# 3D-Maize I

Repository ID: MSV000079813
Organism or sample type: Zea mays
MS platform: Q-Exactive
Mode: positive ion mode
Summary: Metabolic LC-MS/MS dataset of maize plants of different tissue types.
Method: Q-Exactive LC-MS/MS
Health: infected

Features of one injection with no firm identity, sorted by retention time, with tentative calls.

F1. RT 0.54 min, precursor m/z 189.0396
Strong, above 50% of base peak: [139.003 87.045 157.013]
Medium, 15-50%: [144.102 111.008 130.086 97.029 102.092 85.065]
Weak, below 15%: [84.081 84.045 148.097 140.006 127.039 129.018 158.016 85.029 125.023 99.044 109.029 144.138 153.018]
Mass differences fit CH4O to 157.013. Small ions: 127.039 C6H7O3+, 111.008 C5H3O3+, 97.029 C5H5O2+, 87.045 C4H7O2+, 85.065 C5H9O+, 84.045 C4H6NO+.

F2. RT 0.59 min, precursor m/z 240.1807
Strong, above 50% of base peak: [195.123 [C8H19O5+ (C2H7N lost)] 89.060 [C4H9O2+ (C6H17NO3 lost)]]
Medium, 15-50%: [224.055 133.086 196.060]
Weak, below 15%: [196.126 181.037 85.029 [C4H5O2+ (C6H21NO3 lost)] 170.976 177.112 [C8H17O4+ (C2H9NO lost)] 209.035 137.047 127.039 107.071 [C4H11O3+ (C6H15NO2 lost)] 151.096 [C6H15O4+ (C4H11NO lost)] 145.052 216.980 166.050 97.030 195.098 179.060 90.064]
Tentative composition C10H26NO5+.

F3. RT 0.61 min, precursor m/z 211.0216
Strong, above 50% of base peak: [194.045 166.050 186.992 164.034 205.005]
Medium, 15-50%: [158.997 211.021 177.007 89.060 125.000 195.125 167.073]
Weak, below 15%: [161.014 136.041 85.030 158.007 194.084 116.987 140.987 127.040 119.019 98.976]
The ion is C7H8NaO6+. This ion alone may not settle the call. Some main peaks are unassigned, so the spectrum may be mixed.

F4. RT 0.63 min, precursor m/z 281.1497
Strong, above 50% of base peak: [281.149 [C14H21N2O4+ (precursor)]]
Medium, 15-50%: [235.144 [C13H19N2O2+ (CH2O2 lost)]]
Weak, below 15%: [88.113 [C5H14N+ (C9H7NO4 lost)] 134.060 [C8H8NO+ (C6H13NO3 lost)] 236.147 176.071 [C10H10NO2+ (C4H11NO2 lost)] 163.041 220.097 [C12H14NO3+ (C2H7NO lost)] 107.050 [C7H7O+ (C7H14N2O3 lost)] 109.029 [C6H5O2+ (C8H16N2O2 lost)] 133.065 [C9H9O+ (C5H12N2O3 lost)] 235.122 157.015 205.977 103.077 89.061 148.077 85.030 133.087 139.004 208.063 144.999]
Tentative composition C14H21N2O4+. Likely class: Carboxylic acids and derivatives.
Chance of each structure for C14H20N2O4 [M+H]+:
- CCC(C)C(N=Cc1c(CO)cnc(C)c1O)C(=O)O (0.17)
- Val-Tyr, CC(C)C(N)C(=O)NC(Cc1ccc(O)cc1)C(=O)O (0.03)
- something else (0.80)

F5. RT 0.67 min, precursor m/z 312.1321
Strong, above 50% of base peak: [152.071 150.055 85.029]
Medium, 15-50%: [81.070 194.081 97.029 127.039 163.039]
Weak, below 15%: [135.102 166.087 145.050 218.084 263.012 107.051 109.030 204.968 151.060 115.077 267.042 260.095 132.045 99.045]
Formula candidates: C10H23N3O6P+ (score 0.09, explains 74%). Small ions: 166.087 C9H12NO2+, 152.071 C8H10NO2+, 145.050 C6H9O4+, 135.102 C6H15O3+, 127.039 C6H7O3+, 97.029 C5H5O2+, 85.029 C4H5O2+, 81.070 C6H9+.

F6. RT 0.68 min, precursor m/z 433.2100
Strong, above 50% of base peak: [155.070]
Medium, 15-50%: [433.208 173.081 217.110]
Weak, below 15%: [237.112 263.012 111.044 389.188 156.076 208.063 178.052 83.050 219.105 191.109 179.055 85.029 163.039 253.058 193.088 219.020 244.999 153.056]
Small ions: 155.070 C8H11O3+, 111.044 C6H7O2+.

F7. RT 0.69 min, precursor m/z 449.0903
Strong, above 50% of base peak: [449.090 [C15H22NaO14+ (precursor)]]
Medium, 15-50%: [259.042 [C8H12NaO8+ (C7H10O6 lost)] 213.037 [C7H10NaO6+] 231.051]
Weak, below 15%: [433.207 241.032 [C8H10NaO7+] 91.055 [C7H7+] 155.072 85.029 [C4H5O2+] 163.041 97.030 127.041 214.042 260.048 224.056 97.024 145.050 [C6H9O4+] 217.108 105.071 173.082 196.008 242.039]
[M+Na]+ of C15H22O14; a weak lead is COC(=O)C1OC(OC2(C(=O)OC)OC(C(=O)OC)C(O)C2O)C(O)C(O)C1O or something close to it.
Chance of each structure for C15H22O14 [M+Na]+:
- COC(=O)C1OC(OC2(C(=O)OC)OC(C(=O)OC)C(O)C2O)C(O)C(O)C1O (0.28)
- COC1C(C(=O)O)OC(OC2C(C(=O)O)OC(O)C(O)C2OC(C)=O)C(O)C1O (in silico) (0.05)
- something else (0.67)

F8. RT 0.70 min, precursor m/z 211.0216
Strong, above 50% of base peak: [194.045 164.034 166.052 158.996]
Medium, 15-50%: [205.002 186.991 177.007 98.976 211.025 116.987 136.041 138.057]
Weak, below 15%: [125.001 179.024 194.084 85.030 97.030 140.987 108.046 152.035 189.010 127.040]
The ion is C7H8NaO6+. This ion alone may not settle the call. Some main peaks are unassigned, so the spectrum may be mixed.

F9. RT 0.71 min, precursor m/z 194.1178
Strong, above 50% of base peak: [194.118 [C11H16NO2+ (precursor)] 135.044 [C8H7O2+ (C3H9N lost)]]
Medium, 15-50%: [177.057 178.052]
Weak, below 15%: [150.055 [C8H8NO2+ (C3H8 lost)] 145.028 89.060 166.050 158.996 153.054 136.049 107.049 [C7H7O+ (C4H9NO lost)] 186.991 172.955 137.049 133.087 149.062 140.072 163.041 105.071 188.927 95.051]
Tentative composition C11H16NO2+.

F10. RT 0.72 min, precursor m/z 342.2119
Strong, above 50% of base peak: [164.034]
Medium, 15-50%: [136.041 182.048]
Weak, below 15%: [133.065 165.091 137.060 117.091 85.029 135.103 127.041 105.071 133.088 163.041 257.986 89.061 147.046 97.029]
Small ions: 117.091 C6H13O2+, 85.029 C4H5O2+.

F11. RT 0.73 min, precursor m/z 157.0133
Strong, above 50% of base peak: [111.008 [C5H3O3+ (CH2O2 lost)] 139.003]
Medium, 15-50%: [129.018 [C5H5O4+ (CO lost)]]
Weak, below 15%: [112.011 140.006 125.003 157.013 [C6H5O5+ (precursor)] 112.076 128.951 97.008 106.992]
[M+H-H2O]+ of C6H6O6; a weak lead is Aconitic acid, O=C(O)C=C(CC(=O)O)C(=O)O or something close to it.
Chance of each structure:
- Citric acid, O=C(O)CC(O)(CC(=O)O)C(=O)O as [M+H-2H2O]+ (0.30)
- Aconitic acid, O=C(O)C=C(CC(=O)O)C(=O)O as [M+H-H2O]+ (0.19)
- 3,4-dihydroxyhexa-2,4-dienedioic acid, O=C(O)C=C(O)C(O)=CC(=O)O as [M+H-H2O]+ (0.03)
- something else (0.48)

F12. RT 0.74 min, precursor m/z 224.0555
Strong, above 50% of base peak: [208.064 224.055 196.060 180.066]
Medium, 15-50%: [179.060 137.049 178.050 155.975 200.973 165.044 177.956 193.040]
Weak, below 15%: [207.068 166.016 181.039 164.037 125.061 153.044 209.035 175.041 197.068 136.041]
The ion is C10H10NO5+. This scan alone may not settle the call. Some main peaks are unassigned, so the spectrum may be mixed.

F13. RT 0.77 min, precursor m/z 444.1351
Strong, above 50% of base peak: [127.039 [C6H7O3+] 109.029 [C6H5O2+]]
Medium, 15-50%: [173.044 [C7H9O5+] 97.029 [C5H5O2+] 155.034 [C7H7O4+] 219.053 [C11H9NO4+•] 99.045 [C5H7O2+]]
Weak, below 15%: [208.060 [C10H10NO4+] 101.025 85.029 [C4H5O2+] 81.034 [C5H5O+] 163.041 128.044 191.058 201.043 108.046 145.051 125.025 105.071 174.049 110.033 190.073]
Tentative composition C15H26NO14+. Likely class: Organooxygen compounds.

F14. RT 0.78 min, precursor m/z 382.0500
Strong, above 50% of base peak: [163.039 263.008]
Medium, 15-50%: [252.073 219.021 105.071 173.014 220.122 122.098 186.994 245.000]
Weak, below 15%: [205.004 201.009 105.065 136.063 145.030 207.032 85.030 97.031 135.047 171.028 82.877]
Formula candidates: C15H13FN3O6S+ (score 0.19, explains 85%).

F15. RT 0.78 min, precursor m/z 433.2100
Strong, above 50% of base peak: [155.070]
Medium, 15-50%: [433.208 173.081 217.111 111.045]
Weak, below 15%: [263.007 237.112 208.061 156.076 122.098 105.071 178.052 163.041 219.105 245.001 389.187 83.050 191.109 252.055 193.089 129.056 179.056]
Small ions: 173.081 C8H13O4+, 155.070 C8H11O3+, 111.045 C6H7O2+.
